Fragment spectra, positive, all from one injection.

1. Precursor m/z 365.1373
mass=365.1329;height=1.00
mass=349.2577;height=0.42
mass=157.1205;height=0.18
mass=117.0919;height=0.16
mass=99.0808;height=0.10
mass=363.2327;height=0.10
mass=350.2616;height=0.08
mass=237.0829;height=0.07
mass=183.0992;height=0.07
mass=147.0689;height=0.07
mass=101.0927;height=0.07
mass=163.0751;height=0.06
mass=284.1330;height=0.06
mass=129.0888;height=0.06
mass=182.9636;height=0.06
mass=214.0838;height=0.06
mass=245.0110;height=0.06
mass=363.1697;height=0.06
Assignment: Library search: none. Formula: undetermined. Fragments with one fitting formula: 117.0919 C6H13O2+. RT 3.9 min.

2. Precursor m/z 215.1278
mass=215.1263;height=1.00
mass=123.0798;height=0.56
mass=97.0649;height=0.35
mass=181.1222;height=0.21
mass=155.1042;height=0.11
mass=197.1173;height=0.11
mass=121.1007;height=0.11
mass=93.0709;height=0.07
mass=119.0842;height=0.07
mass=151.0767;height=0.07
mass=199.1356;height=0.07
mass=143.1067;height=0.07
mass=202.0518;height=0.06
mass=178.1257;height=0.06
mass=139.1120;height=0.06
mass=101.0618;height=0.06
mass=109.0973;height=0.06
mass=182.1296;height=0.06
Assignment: Best ion formula, uncertain: C11H19O4+. RT 3.6 min.
Peak formulas, by exact mass: 93.0709: C7H9+ loss of C4H10O4; 97.0649: C6H9O+ loss of C5H10O3; 119.0842: C9H11+ loss of C2H8O4; 121.1007: C9H13+ loss of C2H6O4; 123.0798: C8H11O+ loss of C3H8O3; 139.1120: C9H15O+ loss of C2H4O3; 143.1067: C8H15O2+ loss of C3H4O2; 197.1173: C11H17O3+ loss of H2O; 215.1263: C11H19O4+ precursor

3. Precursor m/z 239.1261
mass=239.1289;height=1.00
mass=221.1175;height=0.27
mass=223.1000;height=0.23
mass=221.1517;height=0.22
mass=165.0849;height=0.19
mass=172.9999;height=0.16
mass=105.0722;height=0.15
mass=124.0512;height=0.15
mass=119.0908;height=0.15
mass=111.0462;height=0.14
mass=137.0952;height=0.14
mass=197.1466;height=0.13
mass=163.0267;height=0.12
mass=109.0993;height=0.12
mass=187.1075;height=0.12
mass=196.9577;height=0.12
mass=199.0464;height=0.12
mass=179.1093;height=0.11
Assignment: Best ion formula, uncertain: C13H19O4+. This spectrum alone may not be enough to confirm it. RT 3.5 min.

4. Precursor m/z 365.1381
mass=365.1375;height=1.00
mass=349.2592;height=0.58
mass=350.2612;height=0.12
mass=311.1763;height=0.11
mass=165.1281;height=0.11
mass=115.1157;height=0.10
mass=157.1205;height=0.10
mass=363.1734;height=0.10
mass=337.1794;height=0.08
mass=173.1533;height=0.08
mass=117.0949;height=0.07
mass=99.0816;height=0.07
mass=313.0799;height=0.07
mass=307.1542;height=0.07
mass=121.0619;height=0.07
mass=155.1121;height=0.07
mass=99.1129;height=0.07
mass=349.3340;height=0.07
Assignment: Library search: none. Formula: undetermined. Fragments with one fitting formula: 165.1281 C11H17O+, 99.0816 C6H11O+. RT 3.6 min.

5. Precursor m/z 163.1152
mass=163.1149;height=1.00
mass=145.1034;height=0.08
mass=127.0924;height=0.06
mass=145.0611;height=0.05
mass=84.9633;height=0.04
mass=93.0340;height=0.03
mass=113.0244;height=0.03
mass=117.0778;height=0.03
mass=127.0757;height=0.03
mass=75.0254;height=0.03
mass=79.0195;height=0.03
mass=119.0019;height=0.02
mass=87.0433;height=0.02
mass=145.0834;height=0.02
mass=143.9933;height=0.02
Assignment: Best ion formula, uncertain: C8H19OS+. RT 3.7 min.

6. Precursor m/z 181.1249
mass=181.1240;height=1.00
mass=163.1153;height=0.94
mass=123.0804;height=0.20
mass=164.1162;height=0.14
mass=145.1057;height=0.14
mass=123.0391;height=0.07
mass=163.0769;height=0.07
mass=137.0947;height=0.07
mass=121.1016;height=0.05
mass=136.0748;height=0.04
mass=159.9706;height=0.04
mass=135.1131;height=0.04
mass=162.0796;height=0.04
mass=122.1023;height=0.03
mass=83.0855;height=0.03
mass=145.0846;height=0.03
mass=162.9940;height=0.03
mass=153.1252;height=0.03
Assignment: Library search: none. Formula: undetermined. Mass differences fit H2O to 163.1153. RT 3.9 min.

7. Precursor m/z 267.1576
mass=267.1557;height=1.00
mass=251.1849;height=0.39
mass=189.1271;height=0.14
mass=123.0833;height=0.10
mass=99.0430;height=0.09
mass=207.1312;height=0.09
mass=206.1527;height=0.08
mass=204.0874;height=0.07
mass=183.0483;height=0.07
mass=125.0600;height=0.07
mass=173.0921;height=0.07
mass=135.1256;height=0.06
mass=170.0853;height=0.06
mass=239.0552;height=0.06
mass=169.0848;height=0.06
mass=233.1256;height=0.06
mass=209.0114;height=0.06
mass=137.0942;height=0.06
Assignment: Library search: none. Formula: undetermined. RT 3.9 min.

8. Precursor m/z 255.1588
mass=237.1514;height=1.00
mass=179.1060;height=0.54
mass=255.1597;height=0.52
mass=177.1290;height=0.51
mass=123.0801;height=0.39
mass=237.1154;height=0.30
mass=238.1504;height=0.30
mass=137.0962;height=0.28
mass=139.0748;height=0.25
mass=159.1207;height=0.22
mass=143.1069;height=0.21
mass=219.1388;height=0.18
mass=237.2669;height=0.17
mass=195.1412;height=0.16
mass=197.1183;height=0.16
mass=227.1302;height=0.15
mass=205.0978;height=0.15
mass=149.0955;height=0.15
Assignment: Best ion formula, uncertain: C14H23O4+. RT 3.5 min.

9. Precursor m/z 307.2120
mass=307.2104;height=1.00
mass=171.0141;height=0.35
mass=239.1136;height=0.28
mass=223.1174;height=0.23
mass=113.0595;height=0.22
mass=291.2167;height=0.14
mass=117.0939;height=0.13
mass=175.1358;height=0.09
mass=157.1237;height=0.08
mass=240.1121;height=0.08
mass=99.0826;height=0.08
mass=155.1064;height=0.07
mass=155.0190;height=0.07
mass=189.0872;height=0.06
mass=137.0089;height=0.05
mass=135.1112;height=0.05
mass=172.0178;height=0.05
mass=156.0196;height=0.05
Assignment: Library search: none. Formula: undetermined. RT 3.7 min.

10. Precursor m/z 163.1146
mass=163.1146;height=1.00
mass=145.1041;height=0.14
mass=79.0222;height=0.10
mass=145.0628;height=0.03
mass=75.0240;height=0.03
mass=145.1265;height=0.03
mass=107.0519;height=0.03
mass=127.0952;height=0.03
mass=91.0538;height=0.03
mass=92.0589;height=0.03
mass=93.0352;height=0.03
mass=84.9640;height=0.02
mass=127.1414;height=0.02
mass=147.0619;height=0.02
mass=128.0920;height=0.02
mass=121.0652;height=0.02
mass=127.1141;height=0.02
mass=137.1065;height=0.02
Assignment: Best ion formula, uncertain: C8H19OS+. RT 3.9 min.

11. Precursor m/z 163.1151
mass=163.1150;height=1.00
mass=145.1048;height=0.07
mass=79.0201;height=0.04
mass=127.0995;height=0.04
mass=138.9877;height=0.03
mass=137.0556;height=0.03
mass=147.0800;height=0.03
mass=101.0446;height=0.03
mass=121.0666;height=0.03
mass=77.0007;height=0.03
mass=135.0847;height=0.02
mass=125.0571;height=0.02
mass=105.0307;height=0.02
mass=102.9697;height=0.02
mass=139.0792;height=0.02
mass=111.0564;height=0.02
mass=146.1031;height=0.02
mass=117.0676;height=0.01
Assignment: Best ion formula, uncertain: C8H19OS+. RT 3.8 min.

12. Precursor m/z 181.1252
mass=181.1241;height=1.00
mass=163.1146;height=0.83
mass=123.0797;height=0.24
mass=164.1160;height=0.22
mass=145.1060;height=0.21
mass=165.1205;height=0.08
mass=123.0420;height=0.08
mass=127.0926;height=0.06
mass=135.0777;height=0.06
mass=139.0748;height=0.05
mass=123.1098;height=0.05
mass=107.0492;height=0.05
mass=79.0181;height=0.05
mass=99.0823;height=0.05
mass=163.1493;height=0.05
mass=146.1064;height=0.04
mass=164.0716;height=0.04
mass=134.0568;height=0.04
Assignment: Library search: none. Formula: undetermined. Mass differences fit H2O to 163.1146. RT 3.8 min.

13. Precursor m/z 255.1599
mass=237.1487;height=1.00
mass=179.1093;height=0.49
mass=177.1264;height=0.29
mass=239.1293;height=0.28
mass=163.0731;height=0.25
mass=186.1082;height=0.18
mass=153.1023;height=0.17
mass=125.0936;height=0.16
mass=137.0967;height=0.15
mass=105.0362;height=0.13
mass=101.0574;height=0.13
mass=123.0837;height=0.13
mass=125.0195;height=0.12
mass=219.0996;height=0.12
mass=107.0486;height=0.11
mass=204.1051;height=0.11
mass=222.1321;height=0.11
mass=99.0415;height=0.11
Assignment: Best ion formula, uncertain: C14H23O4+. Much of the strong signal is not assigned to this ion. RT 3.6 min.

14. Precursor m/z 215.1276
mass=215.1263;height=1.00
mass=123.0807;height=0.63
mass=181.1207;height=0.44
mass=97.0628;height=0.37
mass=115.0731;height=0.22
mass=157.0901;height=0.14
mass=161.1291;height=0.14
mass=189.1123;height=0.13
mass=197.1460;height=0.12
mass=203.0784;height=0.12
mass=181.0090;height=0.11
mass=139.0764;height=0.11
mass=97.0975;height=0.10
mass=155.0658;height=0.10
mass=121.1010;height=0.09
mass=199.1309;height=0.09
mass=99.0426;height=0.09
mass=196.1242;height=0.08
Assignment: Best ion formula, uncertain: C11H19O4+. A better scan would help confirm this. RT 3.6 min.

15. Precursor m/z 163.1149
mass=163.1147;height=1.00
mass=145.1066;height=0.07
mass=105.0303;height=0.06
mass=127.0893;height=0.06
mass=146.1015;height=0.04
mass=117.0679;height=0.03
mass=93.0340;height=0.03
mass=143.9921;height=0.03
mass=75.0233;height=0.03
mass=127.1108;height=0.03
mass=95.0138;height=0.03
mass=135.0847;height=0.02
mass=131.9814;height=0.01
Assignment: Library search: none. Formula: undetermined. Mass differences fit C2H4 to 135.0847. RT 3.6 min.

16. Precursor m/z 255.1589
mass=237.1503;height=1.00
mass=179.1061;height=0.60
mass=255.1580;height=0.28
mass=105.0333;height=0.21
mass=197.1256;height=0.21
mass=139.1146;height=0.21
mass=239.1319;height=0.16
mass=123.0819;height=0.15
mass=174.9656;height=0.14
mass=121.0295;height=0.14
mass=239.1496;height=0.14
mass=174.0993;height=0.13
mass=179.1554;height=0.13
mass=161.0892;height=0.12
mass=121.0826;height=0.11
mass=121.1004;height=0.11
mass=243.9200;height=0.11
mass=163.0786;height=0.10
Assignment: Ion C14H23O4+, likely [M+H]+ of C14H22O4; structure open. RT 3.7 min.

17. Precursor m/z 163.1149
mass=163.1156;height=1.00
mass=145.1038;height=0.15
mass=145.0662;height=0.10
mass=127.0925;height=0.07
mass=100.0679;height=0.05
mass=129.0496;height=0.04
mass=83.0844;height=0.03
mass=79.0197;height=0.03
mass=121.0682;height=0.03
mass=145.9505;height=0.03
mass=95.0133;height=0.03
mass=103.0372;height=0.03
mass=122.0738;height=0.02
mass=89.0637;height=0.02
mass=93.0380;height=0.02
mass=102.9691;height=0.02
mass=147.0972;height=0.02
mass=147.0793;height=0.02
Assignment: Best ion formula, uncertain: C8H19OS+. RT 3.8 min.

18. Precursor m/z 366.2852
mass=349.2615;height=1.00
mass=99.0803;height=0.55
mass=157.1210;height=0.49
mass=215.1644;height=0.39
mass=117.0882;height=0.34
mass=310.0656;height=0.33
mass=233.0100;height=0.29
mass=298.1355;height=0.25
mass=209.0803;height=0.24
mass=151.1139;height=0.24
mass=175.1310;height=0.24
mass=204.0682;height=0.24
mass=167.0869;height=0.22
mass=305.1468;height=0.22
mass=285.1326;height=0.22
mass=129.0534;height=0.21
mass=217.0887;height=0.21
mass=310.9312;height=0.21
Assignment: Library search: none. Formula: undetermined. RT 3.6 min.

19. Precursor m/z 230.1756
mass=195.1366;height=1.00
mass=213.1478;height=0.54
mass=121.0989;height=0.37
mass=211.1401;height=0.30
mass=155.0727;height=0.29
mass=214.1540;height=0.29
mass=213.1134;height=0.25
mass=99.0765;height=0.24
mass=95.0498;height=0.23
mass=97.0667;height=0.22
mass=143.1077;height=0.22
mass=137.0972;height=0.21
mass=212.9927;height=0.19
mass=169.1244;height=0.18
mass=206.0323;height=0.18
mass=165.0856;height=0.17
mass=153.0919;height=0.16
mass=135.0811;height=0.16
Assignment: The ion is C12H24NO3+. Much of the strong signal is not assigned to this ion. RT 3.7 min.

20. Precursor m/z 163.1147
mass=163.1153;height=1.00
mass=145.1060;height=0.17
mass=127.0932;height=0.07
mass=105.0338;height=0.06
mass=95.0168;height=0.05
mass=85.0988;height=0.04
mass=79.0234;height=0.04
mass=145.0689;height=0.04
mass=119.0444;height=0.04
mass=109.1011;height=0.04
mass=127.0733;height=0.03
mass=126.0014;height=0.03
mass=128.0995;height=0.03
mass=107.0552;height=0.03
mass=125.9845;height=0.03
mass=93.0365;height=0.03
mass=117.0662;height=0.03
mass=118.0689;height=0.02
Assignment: Best ion formula, uncertain: C8H19OS+. This spectrum alone may not be enough to confirm it. RT 3.9 min.

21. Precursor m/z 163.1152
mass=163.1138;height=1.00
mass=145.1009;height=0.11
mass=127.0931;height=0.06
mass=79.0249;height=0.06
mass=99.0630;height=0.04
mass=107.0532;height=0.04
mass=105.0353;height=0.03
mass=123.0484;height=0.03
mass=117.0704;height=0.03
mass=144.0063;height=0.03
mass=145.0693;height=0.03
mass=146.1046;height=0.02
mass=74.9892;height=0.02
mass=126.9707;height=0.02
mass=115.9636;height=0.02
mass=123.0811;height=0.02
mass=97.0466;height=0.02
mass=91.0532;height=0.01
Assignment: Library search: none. Formula: undetermined. Mass differences fit 2 H2O to 127.0931, C4H8 to 107.0532. RT 3.7 min.

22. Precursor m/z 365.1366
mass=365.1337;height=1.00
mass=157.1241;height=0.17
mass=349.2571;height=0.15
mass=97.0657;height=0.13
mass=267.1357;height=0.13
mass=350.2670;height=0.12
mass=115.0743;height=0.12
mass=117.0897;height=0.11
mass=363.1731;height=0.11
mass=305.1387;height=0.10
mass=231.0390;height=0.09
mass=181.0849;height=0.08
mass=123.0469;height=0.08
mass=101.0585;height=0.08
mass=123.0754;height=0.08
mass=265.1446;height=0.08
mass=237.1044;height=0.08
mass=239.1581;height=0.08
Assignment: Best ion formula, uncertain: C20H22NaO5+. Another ion of the same compound would help confirm this. RT 3.7 min.

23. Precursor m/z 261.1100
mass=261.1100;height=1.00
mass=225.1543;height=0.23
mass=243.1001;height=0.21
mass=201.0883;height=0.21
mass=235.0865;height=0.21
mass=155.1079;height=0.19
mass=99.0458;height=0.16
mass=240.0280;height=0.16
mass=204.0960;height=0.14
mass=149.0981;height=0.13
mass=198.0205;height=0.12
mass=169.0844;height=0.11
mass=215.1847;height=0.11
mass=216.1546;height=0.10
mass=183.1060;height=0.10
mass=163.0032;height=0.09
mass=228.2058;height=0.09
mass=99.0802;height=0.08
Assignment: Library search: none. Formula: undetermined. Mass differences fit H2O to 243.1001, C2H4O2 to 201.0883. RT 3.6 min.

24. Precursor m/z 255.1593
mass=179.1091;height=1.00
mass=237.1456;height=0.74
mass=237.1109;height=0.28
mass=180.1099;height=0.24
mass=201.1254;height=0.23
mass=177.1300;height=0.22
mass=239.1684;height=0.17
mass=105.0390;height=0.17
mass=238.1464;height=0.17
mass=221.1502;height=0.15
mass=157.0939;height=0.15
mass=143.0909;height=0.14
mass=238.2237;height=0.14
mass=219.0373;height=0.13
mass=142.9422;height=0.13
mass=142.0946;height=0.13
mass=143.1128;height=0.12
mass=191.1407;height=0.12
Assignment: Best ion formula, uncertain: C14H23O4+. Much of the strong signal is not assigned to this ion. RT 3.6 min.

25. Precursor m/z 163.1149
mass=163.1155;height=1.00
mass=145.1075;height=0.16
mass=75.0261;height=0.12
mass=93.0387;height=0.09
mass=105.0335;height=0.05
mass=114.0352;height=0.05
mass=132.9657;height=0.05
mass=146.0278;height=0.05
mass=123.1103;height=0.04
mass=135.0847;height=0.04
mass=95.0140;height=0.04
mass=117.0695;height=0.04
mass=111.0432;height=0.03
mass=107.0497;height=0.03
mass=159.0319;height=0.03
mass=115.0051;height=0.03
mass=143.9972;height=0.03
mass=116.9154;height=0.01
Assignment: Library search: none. Formula: undetermined. Mass differences fit C2H4 to 135.0847. RT 3.6 min.

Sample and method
Mass spectrometer: maXis
Study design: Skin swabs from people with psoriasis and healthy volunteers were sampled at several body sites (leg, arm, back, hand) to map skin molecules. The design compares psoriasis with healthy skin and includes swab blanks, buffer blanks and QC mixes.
This injection: run type: blank
Project: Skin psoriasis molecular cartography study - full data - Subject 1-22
